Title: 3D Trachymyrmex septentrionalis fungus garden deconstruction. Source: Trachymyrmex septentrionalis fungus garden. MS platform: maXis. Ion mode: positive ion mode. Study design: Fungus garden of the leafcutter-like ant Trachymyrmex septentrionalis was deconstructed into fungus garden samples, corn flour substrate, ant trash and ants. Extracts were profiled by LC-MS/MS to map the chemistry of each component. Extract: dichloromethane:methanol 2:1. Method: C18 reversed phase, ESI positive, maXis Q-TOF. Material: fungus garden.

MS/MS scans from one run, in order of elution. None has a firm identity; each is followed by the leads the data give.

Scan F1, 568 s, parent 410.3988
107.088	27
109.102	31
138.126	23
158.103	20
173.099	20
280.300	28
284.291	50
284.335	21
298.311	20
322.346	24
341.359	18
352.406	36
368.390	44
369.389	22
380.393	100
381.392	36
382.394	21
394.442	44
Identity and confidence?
Tentative composition C26H52NO2+.

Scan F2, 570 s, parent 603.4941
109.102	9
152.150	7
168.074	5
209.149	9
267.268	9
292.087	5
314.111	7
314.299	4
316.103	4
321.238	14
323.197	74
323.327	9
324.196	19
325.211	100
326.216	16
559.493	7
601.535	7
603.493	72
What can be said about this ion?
Tentative formulas, best first: C33H67N2O7+, score 0.09. Fragments with one fitting formula: 109.102 C8H13+.

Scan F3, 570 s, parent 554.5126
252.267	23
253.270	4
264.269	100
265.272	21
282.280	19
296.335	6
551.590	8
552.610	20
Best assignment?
Tentative formulas, best first: C34H68NO4+, score 0.22.
